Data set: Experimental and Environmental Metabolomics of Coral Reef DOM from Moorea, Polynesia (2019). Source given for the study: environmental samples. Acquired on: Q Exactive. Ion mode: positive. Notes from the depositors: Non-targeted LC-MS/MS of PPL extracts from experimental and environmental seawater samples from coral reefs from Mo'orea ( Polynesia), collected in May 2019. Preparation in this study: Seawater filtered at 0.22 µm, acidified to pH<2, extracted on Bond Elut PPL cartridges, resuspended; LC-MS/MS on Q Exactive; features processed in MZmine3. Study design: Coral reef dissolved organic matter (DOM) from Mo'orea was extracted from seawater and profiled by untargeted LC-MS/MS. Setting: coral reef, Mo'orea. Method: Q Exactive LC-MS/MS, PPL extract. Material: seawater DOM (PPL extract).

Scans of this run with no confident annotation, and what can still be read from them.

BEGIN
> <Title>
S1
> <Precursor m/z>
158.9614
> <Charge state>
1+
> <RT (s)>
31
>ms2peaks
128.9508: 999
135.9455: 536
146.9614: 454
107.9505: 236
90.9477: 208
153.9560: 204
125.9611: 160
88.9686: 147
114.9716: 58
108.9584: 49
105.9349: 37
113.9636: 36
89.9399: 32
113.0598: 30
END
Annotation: Likely inorganic or metal-containing ion.

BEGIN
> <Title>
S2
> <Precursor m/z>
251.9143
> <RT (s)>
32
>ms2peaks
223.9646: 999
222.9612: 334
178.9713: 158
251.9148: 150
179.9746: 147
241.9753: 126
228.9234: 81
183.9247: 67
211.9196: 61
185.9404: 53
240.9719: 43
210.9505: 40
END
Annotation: Likely inorganic or metal-containing ion.

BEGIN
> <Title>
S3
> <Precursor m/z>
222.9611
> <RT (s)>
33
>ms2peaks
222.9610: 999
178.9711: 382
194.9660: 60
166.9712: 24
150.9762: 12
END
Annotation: Likely inorganic or metal-containing ion.

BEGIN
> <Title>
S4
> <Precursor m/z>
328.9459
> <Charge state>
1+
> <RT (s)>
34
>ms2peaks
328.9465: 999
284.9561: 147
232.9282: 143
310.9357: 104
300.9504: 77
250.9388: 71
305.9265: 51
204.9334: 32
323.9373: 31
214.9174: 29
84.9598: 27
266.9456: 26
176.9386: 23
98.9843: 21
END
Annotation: Likely inorganic or metal-containing ion.

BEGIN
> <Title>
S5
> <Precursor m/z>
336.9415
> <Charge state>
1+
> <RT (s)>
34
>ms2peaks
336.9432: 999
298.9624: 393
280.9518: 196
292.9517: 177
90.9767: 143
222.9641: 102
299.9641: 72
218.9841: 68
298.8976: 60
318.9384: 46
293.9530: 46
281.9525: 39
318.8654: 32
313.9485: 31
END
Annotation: Likely inorganic or metal-containing ion.

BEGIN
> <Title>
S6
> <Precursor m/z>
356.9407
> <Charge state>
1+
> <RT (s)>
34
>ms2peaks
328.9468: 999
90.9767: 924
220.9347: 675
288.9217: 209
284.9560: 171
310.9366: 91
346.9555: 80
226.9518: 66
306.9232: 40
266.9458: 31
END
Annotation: Likely inorganic or metal-containing ion.

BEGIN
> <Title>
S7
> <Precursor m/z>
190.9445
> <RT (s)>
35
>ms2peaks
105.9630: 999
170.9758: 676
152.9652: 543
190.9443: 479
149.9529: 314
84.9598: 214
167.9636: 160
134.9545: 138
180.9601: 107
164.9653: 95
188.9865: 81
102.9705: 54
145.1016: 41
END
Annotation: Likely inorganic or metal-containing ion.

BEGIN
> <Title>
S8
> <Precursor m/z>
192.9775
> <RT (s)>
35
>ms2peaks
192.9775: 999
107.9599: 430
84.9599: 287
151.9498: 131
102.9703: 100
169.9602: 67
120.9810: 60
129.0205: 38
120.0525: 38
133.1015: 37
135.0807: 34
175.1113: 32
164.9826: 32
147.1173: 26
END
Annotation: Reads as calcium adduct ion (CaC3H4N3O3Na+).

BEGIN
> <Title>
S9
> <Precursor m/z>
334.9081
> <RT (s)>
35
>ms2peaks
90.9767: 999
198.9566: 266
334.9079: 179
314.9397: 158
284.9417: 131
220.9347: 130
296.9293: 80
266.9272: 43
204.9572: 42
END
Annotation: Likely inorganic or metal-containing ion.

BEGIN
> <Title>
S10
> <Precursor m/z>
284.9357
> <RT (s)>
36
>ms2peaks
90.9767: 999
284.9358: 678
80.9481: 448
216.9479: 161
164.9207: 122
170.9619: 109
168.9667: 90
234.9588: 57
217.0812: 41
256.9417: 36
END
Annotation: Likely inorganic or metal-containing ion.

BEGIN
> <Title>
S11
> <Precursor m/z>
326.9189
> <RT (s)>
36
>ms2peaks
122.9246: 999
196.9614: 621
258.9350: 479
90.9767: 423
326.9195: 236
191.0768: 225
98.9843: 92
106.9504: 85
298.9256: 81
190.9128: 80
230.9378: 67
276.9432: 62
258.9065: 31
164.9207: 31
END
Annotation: Likely inorganic or metal-containing ion.

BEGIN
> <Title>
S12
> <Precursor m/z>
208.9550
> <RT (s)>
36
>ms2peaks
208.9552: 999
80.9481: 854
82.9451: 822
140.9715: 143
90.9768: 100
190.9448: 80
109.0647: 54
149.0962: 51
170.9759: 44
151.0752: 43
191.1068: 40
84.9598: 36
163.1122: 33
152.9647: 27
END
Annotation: Likely inorganic or metal-containing ion.

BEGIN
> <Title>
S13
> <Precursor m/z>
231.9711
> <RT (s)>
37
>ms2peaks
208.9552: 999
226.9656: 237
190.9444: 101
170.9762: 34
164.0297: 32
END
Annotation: Likely inorganic or metal-containing ion.

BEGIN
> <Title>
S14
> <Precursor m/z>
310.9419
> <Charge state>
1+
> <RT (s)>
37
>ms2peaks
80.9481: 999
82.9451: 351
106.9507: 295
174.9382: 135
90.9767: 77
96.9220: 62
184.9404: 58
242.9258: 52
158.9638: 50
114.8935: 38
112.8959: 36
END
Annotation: Likely inorganic or metal-containing ion.

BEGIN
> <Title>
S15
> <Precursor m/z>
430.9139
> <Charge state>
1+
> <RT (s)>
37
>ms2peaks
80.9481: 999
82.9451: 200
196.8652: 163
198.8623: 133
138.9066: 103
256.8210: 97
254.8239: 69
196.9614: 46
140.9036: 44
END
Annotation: Likely inorganic or metal-containing ion.

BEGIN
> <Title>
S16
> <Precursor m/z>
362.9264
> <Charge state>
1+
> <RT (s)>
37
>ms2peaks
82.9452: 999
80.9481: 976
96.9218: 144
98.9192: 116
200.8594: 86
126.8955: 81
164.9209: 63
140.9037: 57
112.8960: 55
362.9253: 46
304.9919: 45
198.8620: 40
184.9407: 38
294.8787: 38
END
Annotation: Likely inorganic or metal-containing ion.

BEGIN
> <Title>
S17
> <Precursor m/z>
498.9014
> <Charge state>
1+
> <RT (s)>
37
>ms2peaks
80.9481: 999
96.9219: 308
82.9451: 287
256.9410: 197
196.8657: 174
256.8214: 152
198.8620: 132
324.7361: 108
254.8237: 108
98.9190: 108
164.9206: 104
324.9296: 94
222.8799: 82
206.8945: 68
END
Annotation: Likely inorganic or metal-containing ion.

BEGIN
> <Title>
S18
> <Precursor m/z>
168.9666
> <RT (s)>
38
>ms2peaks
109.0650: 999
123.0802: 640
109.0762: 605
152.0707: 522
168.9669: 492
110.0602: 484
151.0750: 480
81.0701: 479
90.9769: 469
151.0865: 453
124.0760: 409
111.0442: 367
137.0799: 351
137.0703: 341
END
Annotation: Formula: undetermined. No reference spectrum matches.

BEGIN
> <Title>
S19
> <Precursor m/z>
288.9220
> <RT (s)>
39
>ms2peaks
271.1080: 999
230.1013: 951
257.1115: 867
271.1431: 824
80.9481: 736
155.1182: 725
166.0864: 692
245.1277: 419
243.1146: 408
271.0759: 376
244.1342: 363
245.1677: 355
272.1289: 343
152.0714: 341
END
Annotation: Likely inorganic or metal-containing ion. This scan alone may not settle the call.

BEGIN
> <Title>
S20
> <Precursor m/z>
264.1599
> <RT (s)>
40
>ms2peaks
264.1599: 999 "C15H22NO3+ (precursor)"
246.1120: 92
246.1497: 35 "C15H20NO2+ (loss of H2O)"
144.0657: 32 "C6H10NO3+"
218.1174: 27 "C13H16NO2+ (loss of C2H6O)"
204.1021: 14 "C12H14NO2+ (loss of C3H8O)"
228.1026: 14
160.1123: 14 "C11H14N+"
247.1101: 13
220.1341: 13 "C13H18NO2+ (loss of C2H4O)"
202.1225: 13 "C13H16NO+ (loss of C2H6O2)"
200.1064: 11 "C13H14NO+ (loss of C2H8O2)"
190.1223: 10 "C12H16NO+ (loss of C3H6O2)"
204.1381: 9 "C13H18NO+ (loss of C2H4O2)"
END
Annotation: The ion is C15H22NO3+.

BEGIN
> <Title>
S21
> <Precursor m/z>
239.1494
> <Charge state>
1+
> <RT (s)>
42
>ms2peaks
89.0598: 999 "C4H9O2+ (piece *CCOCCO)"
133.0860: 422 "C6H13O3+ (piece *CCOCCOCCO)"
115.0391: 115 "C5H7O3+"
84.0810: 77
221.0930: 53
105.0335: 47 "C7H5O+"
163.0755: 44
151.0967: 39
177.1132: 38
221.1297: 35
END
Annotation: Likely pentaethylene glycol, OCCOCCOCCOCCOCCO (C10H22O6, [M+H]+).
Candidates for C10H22O6 [M+H]+, with the chance of each: pentaethylene glycol, OCCOCCOCCOCCOCCO, p=84%; something else, p=16%

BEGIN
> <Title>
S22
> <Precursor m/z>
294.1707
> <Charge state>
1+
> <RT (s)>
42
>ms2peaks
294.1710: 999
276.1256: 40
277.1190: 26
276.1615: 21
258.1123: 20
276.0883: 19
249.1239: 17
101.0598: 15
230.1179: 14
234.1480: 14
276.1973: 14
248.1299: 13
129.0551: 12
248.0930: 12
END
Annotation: The ion is C16H24NO4+. This scan alone may not settle the call.

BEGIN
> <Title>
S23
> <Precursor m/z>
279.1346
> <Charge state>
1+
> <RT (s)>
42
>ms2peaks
279.1357: 999 "C14H19N2O4+ (precursor)"
261.1239: 161 "C14H17N2O3+ (loss of H2O)"
261.0876: 59
147.0918: 57 "C9H11N2+"
247.1077: 53 "C13H15N2O3+ (loss of CH4O)"
163.0868: 41 "C9H11N2O+"
262.1088: 38
149.0233: 33 "C8H5O3+"
233.1304: 33
243.1132: 28 "C14H15N2O2+ (loss of 2 H2O)"
235.1435: 27 "C13H19N2O2+ (loss of CO2)"
261.1587: 23
234.1129: 22 "C13H16NO3+ (loss of CH3NO)"
217.1346: 21 "C13H17N2O+ (loss of CH2O3)"
END
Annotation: Ion C14H19N2O4+, likely [M+H]+ of C14H18N2O4; structure open.

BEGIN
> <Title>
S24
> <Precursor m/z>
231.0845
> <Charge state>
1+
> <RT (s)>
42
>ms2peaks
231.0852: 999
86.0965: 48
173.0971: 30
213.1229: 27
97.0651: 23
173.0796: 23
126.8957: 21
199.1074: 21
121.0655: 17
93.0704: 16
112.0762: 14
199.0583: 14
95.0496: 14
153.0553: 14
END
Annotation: Losses from the precursor: CH4O to 199.0583. By mass alone: 112.0762 C6H10NO+, 95.0496 C6H7O+, 93.0704 C7H9+. Formula: undetermined. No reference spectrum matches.

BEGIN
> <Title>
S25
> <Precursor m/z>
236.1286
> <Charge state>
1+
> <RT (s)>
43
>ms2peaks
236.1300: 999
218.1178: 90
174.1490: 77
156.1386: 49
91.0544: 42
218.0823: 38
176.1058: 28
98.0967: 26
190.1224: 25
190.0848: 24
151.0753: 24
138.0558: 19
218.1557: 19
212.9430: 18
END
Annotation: Losses from the precursor: H2O to 218.1178, CH2O2 to 190.1224. By mass alone: 174.1490 C9H20NO2+, 156.1386 C9H18NO+, 98.0967 C6H12N+, 91.0544 C7H7+. Formula: undetermined. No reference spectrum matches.

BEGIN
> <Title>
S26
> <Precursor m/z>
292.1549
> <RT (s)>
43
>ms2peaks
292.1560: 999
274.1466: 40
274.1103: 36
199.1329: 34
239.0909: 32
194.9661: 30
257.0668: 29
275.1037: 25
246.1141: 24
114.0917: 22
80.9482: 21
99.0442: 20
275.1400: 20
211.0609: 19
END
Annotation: The ion is C16H22NO4+. This scan alone may not settle the call.

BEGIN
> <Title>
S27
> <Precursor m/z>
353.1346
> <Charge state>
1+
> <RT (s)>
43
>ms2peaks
353.1353: 999 "C16H21N2O7+ (precursor)"
335.1251: 712 "C16H19N2O6+ (loss of H2O)"
336.1135: 226
317.1135: 208 "C16H17N2O5+ (loss of 2 H2O)"
335.0857: 205
307.1293: 154 "C15H19N2O5+ (loss of CH2O2)"
289.1179: 145 "C15H17N2O4+ (loss of CH2O2 + H2O)"
308.1187: 121
318.0945: 116
335.1628: 105
290.1047: 104
293.1133: 96 "C14H17N2O5+ (loss of C2H4O2)"
164.0710: 94 "C9H10NO2+"
307.0920: 93 "C14H15N2O6+ (loss of C2H6O)"
END
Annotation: Best ion formula, uncertain: C16H21N2O7+.

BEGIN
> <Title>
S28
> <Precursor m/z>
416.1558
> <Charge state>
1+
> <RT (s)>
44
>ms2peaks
363.1096: 999
381.0819: 944
381.1199: 929
335.1134: 690 "C17H19O7+ (loss of CH7NO3)"
317.1023: 680 "C17H17O6+ (loss of CH9NO4)"
345.0975: 500 "C18H17O7+ (loss of H9NO3)"
363.0641: 460
335.0763: 421 "C16H15O8+ (loss of C2H11NO2)"
399.1375: 417
353.0858: 381 "C16H17O9+ (loss of C2H9NO)"
399.0911: 333
271.0969: 312 "C16H15O4+"
353.1251: 310
317.0655: 290 "C16H13O7+ (loss of C2H13NO3)"
END
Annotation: Ion C18H26NO10+, likely [M+NH4]+ of C18H22O10; structure open.

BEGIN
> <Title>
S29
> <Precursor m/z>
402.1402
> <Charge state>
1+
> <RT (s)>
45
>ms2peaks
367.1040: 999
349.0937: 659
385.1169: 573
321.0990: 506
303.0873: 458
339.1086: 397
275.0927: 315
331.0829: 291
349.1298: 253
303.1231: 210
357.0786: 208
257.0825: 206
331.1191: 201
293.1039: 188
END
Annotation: The ion is C17H24NO10+. This scan alone may not settle the call.
